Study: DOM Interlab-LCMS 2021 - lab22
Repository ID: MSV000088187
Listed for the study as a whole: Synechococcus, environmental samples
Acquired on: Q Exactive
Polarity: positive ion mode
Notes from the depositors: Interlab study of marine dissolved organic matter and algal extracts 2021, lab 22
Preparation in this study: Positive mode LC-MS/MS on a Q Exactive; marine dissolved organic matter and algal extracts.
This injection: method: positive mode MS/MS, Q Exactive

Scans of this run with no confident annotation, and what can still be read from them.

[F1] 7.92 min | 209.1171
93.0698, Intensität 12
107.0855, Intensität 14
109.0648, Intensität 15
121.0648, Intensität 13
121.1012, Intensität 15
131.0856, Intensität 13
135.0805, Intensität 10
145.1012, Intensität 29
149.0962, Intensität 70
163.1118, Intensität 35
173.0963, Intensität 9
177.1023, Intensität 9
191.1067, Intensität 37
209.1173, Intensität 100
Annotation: Precursor loses H2O to 191.1067, CH2O2 to 163.1118, C2H4O2 to 149.0962, CH2O2 + H2O to 145.1012. Fragments: 191.1067 C12H15O2+, 149.0962 C10H13O+. [M+H-H2O]+ of C12H18O4; a weak lead is 12-hydroxyjasmonic acid, O=C(O)CC1CCC(=O)C1CC=CCCO or something close to it.
Possible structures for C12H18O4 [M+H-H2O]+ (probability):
0.22 12-hydroxyjasmonic acid, O=C(O)CC1CCC(=O)C1CC=CCCO
0.06 4'-hydroxyjasmonic acid, CC(O)C=CCC1C(=O)CCC1CC(=O)O
0.72 something else

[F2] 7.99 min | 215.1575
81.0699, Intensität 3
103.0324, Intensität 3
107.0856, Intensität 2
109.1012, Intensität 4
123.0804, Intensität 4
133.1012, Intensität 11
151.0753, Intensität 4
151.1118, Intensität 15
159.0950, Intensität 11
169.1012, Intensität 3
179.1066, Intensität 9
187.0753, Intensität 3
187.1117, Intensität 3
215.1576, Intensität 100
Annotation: Precursor loses C4H8 to 159.0950. Tentative composition C11H23N2S+. This spectrum alone may not be enough to confirm it.

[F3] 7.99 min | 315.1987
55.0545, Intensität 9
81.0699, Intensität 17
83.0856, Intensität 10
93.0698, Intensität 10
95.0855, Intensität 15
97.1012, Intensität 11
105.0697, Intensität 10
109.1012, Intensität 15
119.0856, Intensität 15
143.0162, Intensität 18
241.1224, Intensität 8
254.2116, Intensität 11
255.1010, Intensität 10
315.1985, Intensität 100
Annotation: Small ions: 109.1012 C8H13+, 95.0855 C7H11+, 81.0699 C6H9+. Tentative formulas, best first: C17H31O3S+, score 0.19.

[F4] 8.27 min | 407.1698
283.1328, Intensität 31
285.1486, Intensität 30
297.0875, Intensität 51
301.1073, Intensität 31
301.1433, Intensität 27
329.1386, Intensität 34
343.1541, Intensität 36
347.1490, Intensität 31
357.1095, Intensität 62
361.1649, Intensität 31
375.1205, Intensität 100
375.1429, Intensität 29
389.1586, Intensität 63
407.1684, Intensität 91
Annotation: Precursor loses H2O to 389.1586, CH2O2 to 361.1649, C2H4O2 to 347.1490, CH2O2 + H2O to 343.1541. Ion C21H27O8+, likely [M+H]+ of C21H26O8; structure open.

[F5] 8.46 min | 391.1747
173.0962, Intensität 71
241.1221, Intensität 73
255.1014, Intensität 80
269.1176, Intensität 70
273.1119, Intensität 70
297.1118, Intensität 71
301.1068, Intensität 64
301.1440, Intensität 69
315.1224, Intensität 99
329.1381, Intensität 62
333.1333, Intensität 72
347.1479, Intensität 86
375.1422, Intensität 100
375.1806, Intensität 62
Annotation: Ion C21H27O7+, likely [M+H]+ of C21H26O7; structure open.

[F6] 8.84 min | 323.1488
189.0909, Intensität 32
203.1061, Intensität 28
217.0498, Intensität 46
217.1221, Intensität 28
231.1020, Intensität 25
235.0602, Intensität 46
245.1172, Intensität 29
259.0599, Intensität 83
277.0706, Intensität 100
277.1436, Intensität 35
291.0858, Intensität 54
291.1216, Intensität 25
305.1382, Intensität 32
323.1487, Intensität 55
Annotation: Precursor loses H2O to 305.1382, CH4O to 291.1216, CH2O2 to 277.1436. Assigned ions: 305.1382 C17H21O5+, 277.1436 C16H21O4+, 235.0602 C12H11O5+, 189.0909 C12H13O2+. Ion C17H23O6+, likely [M+H]+ of C17H22O6; structure open.

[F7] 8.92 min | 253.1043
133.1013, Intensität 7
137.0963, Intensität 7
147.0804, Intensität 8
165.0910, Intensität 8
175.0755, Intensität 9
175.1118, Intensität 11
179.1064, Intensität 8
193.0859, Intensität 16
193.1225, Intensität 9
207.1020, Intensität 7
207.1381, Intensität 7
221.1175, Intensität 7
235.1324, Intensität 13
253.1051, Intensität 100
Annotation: Ion C11H18NaO5+, likely [M+Na]+ of C11H18O5; structure open. A better scan would help confirm this.

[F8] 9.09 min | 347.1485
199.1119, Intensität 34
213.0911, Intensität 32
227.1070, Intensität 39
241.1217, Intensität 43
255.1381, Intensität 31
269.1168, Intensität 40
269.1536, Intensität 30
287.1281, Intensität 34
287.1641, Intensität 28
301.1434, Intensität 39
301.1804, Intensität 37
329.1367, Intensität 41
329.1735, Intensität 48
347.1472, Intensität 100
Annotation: Precursor loses CH2O2 to 301.1434, C2H4O2 to 287.1281. Composition C19H23O6+; not identified further.

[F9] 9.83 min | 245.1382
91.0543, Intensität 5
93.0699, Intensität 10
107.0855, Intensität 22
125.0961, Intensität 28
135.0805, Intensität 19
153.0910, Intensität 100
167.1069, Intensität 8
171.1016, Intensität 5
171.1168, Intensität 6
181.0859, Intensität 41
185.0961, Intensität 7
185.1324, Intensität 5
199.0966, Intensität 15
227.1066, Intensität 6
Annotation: Precursor loses C2H6O to 199.0966. Peaks explained: 181.0859 C10H13O3+, 153.0910 C9H13O2+, 125.0961 C8H13O+, 107.0855 C8H11+. [M+H]+ of C12H20O5; a weak lead is dimethyl 4-oxodecanedioate, COC(=O)CCCCCC(=O)CCC(=O)OC or something close to it.
Possible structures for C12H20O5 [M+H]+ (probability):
0.38 dimethyl 4-oxodecanedioate, COC(=O)CCCCCC(=O)CCC(=O)OC
0.04 dimethyl 5-oxodecanedioate, COC(=O)CCCCC(=O)CCCC(=O)OC
0.03 dimethyl 2-(3-oxobutyl)hexanedioate, COC(=O)CCCC(CCC(C)=O)C(=O)OC
0.55 something else

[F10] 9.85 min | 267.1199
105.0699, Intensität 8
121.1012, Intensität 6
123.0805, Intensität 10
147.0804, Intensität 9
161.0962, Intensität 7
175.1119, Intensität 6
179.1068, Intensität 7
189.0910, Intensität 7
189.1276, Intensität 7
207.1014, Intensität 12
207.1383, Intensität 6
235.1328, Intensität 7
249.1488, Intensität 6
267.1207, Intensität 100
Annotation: [M+Na]+ of C12H20O5; a weak lead is dimethyl 4-oxodecanedioate, COC(=O)CCCCCC(=O)CCC(=O)OC or something close to it. This ion alone may not settle the call.

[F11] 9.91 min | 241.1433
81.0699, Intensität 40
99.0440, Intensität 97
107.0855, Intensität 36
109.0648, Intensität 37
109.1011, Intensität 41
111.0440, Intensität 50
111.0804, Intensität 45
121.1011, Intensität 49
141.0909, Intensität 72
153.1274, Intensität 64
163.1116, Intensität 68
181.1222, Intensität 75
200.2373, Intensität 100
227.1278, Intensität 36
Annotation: Precursor loses C2H4O2 to 181.1222, C5H8O4 to 109.1011. Composition C13H21O4+; not identified further.

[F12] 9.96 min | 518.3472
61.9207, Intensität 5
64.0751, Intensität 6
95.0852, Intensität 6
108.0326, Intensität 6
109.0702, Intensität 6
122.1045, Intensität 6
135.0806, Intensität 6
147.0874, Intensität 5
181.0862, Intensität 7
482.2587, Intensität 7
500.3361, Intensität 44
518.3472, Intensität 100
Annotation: Precursor loses H2O to 500.3361. Tentative composition C30H48NO6+.

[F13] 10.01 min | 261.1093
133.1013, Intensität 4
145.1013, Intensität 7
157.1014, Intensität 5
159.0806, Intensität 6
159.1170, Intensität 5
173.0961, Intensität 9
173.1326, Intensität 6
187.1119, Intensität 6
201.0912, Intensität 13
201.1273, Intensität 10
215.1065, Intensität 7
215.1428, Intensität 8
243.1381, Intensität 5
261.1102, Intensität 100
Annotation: Fragment formulas: 201.0912 C13H13O2+, 187.1119 C13H15O+, 173.0961 C12H13O+, 145.1013 C11H13+. Tentative composition C13H18NaO4+.

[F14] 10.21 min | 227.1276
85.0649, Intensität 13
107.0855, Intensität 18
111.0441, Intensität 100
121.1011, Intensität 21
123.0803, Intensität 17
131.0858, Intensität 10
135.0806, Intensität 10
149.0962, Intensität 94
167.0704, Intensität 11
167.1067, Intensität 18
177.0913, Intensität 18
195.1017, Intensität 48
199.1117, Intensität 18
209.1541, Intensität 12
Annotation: Precursor loses CH4O to 195.1017, C2H4O2 to 167.1067. Main product ions: 195.1017 C11H15O3+, 149.0962 C10H13O+, 121.1011 C9H13+, 111.0441 C6H7O2+. Ion C12H19O4+, likely [M+H]+ of C12H18O4; structure open.

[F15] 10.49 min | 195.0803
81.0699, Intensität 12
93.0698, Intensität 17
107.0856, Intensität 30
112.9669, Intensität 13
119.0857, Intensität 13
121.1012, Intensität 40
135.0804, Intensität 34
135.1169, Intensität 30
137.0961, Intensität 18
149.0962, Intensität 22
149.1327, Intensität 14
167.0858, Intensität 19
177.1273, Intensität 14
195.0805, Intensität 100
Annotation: Precursor loses CO to 167.0858. Tentative composition C14H11O+.

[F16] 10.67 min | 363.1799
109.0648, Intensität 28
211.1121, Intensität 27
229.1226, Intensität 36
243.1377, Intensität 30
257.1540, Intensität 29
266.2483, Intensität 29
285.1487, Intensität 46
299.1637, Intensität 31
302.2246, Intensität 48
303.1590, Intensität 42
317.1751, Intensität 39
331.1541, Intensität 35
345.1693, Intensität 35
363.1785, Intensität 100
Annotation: Precursor loses H2O to 345.1693, CH4O to 331.1541, CH2O2 to 317.1751, C2H4O2 to 303.1590. Ion C20H27O6+, likely [M+H]+ of C20H26O6; structure open.

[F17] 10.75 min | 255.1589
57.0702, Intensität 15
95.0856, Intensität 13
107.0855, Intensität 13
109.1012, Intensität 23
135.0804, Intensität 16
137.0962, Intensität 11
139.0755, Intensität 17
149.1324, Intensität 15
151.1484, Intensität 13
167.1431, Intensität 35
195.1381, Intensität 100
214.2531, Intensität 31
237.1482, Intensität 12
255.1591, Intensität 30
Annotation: Precursor loses H2O to 237.1482, C2H4O2 to 195.1381, C6H10O4 to 109.1012. Fragments: 195.1381 C12H19O2+, 167.1431 C11H19O+, 139.0755 C8H11O2+, 109.1012 C8H13+. Ion C14H23O4+, likely [M+H]+ of C14H22O4; structure open.

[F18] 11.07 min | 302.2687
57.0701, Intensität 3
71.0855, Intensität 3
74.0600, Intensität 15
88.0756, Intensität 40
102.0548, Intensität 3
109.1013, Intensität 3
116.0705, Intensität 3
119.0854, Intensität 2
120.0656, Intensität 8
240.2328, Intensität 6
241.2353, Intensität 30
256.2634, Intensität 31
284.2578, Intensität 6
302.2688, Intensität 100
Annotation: Precursor loses H2O to 284.2578, CH2O2 to 256.2634. Ion C17H36NO3+, likely [M+H]+ of C17H35NO3; structure open. Likely class: Carboxylic acids and derivatives.

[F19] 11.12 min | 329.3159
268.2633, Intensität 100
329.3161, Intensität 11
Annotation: [M+H]+ of C19H40N2O2; probably N,N-dimethyl-3-(tetradecanoylamino)propan-1-amine oxide, CCCCCCCCCCCCCC(=O)NCCC[N+](C)(C)[O-] or a near isomer. Likely class: Fatty Acyls.
Possible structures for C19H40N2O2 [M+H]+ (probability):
0.78 N,N-dimethyl-3-(tetradecanoylamino)propan-1-amine oxide, CCCCCCCCCCCCCC(=O)NCCC[N+](C)(C)[O-]
0.22 something else

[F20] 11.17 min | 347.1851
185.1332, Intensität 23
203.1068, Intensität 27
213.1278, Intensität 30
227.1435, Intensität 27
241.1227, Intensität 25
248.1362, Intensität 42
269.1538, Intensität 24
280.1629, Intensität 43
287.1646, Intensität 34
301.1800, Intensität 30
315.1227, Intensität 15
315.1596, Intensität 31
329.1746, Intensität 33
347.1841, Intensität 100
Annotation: Precursor loses H2O to 329.1746, CH4O to 315.1596, CH2O2 to 301.1800, C2H4O2 to 287.1646. Fragments: 329.1746 C20H25O4+, 287.1646 C18H23O3+. Composition C20H27O5+; not identified further.

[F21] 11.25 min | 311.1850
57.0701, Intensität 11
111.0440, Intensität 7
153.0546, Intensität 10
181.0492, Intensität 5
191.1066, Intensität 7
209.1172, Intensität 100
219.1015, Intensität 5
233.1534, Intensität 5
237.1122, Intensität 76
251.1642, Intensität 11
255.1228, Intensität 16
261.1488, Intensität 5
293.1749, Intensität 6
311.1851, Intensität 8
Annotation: Precursor loses C4H8 to 255.1228, C2H4O2 to 251.1642. Ion C17H27O5+, likely [M+H]+ of C17H26O5; structure open.

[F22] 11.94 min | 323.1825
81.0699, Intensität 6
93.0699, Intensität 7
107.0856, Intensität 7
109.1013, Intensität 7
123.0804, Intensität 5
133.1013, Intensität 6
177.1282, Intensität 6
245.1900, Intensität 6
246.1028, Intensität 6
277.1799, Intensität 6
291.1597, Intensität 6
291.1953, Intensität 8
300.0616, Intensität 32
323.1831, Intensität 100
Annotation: Composition C16H28NaO5+; not identified further. This ion alone may not settle the call.

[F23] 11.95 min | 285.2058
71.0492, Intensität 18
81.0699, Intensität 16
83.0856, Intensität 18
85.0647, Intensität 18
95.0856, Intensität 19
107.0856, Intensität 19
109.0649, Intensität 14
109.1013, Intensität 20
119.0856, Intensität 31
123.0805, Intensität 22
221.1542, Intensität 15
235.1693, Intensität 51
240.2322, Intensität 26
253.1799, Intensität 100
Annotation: Precursor loses CH4O to 253.1799. Ion C16H29O4+, likely [M+H]+ of C16H28O4; structure open.

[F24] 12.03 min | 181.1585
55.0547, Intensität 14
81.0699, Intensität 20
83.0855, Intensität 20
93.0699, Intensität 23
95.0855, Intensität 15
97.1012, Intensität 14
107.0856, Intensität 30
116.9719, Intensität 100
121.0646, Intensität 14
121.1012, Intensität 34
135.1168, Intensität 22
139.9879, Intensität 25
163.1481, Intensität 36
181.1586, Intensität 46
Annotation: Precursor loses H2O to 163.1481, C2H6O to 135.1168. Peaks explained: 163.1481 C12H19+, 121.1012 C9H13+. Composition C12H21O+; not identified further.

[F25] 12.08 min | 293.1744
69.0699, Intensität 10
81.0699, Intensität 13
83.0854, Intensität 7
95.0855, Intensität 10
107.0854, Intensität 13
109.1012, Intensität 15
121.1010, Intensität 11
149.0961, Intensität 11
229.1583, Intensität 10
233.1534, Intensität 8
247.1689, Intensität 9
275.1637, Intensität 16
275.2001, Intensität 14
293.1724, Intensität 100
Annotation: Precursor loses H2O to 275.1637, CH2O2 to 247.1689, C2H4O2 to 233.1534, CH2O2 + H2O to 229.1583. Small ions: 109.1012 C8H13+, 107.0854 C8H11+, 81.0699 C6H9+.

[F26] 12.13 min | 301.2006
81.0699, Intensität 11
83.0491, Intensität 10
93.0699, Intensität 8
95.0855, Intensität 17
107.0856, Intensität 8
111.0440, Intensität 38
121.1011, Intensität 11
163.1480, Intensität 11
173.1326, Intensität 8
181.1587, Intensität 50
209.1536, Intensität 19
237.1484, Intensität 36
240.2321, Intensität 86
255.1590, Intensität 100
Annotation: Precursor loses C2H6O to 255.1590. Ion C16H29O5+, likely [M+H]+ of C16H28O5; structure open.

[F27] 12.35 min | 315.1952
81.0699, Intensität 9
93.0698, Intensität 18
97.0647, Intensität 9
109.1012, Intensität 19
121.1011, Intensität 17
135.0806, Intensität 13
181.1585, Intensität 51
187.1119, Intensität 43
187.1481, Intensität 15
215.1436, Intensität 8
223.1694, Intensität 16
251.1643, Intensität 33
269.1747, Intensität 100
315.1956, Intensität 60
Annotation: Composition C20H27O3+; not identified further.

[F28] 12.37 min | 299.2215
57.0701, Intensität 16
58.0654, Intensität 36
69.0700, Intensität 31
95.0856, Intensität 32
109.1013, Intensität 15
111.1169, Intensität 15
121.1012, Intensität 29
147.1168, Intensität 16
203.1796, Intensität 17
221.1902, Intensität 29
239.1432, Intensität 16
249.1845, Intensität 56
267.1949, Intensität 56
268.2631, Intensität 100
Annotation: Precursor loses CH4O to 267.1949. Fragments: 267.1949 C16H27O3+, 249.1845 C16H25O2+, 95.0856 C7H11+, 69.0700 C5H9+. Tentative composition C17H31O4+.

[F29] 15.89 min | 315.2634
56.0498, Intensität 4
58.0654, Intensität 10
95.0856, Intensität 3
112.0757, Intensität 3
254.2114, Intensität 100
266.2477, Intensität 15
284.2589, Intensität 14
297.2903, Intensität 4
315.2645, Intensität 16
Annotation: Tentative formulas, best first: C17H35N2O3+, score 0.72. Top candidate: [M+H]+ of C17H34N2O3. Under C17H35N2O3+: fragments: 254.2114 C15H28NO2+, 58.0654 C3H8N+.
